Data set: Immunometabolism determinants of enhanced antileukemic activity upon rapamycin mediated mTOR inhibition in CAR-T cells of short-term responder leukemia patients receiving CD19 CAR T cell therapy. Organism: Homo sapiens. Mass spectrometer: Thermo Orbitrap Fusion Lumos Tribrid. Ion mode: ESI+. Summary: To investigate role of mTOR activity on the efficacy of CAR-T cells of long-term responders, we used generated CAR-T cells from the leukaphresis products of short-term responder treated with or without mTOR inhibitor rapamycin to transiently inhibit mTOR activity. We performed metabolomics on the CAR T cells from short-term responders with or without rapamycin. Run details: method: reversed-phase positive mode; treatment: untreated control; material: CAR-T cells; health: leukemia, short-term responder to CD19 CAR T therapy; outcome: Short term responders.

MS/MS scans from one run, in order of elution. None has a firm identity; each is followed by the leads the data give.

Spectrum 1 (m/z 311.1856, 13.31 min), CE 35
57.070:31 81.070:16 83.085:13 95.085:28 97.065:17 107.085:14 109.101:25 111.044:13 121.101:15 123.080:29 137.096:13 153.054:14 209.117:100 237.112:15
Best ion formula, uncertain: C17H27O5+. (p = 0.53) The spectrum may be mixed.
Fragment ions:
  m/z 57.070 C4H9+
  m/z 81.070 C6H9+
  m/z 83.085 C6H11+
  m/z 95.085 C7H11+
  m/z 97.065 C6H9O+
  m/z 107.085 C8H11+
  m/z 109.101 C8H13+
  m/z 111.044 C6H7O2+
  m/z 121.101 C9H13+
  m/z 123.080 C8H11O+
  m/z 137.096 C9H13O+
  m/z 153.054 C8H9O3+
  m/z 209.117 C12H17O3+
  m/z 237.112 C13H17O4+ (loss of C4H10O)

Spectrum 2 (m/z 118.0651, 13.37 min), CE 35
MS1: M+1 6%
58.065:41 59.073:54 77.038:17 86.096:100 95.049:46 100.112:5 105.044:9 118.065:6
Composition C8H8N+; not identified further. Much of the strong signal is not assigned to this ion.

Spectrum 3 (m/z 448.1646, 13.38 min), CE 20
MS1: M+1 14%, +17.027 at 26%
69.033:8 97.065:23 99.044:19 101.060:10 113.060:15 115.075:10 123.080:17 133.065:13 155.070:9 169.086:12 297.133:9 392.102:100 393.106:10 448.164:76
Mass differences fit C4H8 to 392.102. Low-mass fragments fit 169.086 C9H13O3+, 155.070 C8H11O3+, 123.080 C8H11O+, 115.075 C6H11O2+, 113.060 C6H9O2+, 101.060 C5H9O2+, 99.044 C5H7O2+, 97.065 C6H9O+, 69.033 C4H5O+. Ranked ion formulas (unconfirmed): C19H32NO7P2+ 0.34. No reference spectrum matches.

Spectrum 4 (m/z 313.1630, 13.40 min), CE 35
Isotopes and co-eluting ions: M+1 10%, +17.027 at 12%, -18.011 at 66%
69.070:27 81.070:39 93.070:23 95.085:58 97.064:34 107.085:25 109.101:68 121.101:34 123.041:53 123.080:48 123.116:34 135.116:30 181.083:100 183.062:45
Ion C14H26NaO6+, likely [M+Na]+ of C14H26O6; structure open. (p = 0.75).
Fragment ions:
  m/z 69.070 C5H9+
  m/z 81.070 C6H9+
  m/z 93.070 C7H9+
  m/z 95.085 C7H11+
  m/z 97.064 C6H9O+
  m/z 107.085 C8H11+
  m/z 109.101 C8H13+
  m/z 121.101 C9H13+
  m/z 123.041 C5H8NaO2+
  m/z 123.080 C8H11O+
  m/z 123.116 C9H15+
  m/z 135.116 C10H15+
  m/z 181.083 C8H14NaO3+
  m/z 183.062 C7H12NaO4+

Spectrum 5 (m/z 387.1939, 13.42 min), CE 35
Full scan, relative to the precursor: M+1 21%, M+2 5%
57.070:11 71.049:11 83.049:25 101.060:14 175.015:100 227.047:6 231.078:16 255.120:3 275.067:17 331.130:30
Mass differences fit C4H8 to 331.130. Low-mass fragments fit 101.060 C5H9O2+, 83.049 C5H7O+, 71.049 C4H7O+, 57.070 C4H9+. No formula scored well. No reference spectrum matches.

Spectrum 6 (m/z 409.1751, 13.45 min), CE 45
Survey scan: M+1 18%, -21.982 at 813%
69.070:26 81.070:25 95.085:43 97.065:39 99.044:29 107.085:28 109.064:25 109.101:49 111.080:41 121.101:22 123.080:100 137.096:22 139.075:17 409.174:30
Low-mass fragments fit 139.075 C8H11O2+, 137.096 C9H13O+, 123.080 C8H11O+, 121.101 C9H13+, 111.080 C7H11O+, 109.101 C8H13+, 109.064 C7H9O+, 107.085 C8H11+, 99.044 C5H7O2+, 97.065 C6H9O+, 95.085 C7H11+, 81.070 C6H9+, 69.070 C5H9+. Ranked ion formulas (unconfirmed): C19H31NaO6P+ 0.35. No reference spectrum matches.

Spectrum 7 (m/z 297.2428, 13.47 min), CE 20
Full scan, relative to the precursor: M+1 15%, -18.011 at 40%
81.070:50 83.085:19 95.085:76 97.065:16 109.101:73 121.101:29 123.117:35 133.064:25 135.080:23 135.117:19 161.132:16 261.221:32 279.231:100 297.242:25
A weak lead: FA 18:1;O2, C18H34O4, [M+H-H2O]+. (p = 0.53).
Fragment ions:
  m/z 81.070 C6H9+
  m/z 83.085 C6H11+
  m/z 95.085 C7H11+
  m/z 97.065 C6H9O+
  m/z 109.101 C8H13+
  m/z 121.101 C9H13+
  m/z 123.117 C9H15+
  m/z 133.064 C9H9O+
  m/z 135.080 C9H11O+
  m/z 135.117 C10H15+
  m/z 161.132 C12H17+
  m/z 261.221 C18H29O+ (loss of 2 H2O)
  m/z 279.231 C18H31O2+ (loss of H2O)
  m/z 297.242 precursor

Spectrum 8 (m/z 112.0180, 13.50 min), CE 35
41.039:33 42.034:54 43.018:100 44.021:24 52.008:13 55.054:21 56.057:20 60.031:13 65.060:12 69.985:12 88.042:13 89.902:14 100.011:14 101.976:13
No formula scored well. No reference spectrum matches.
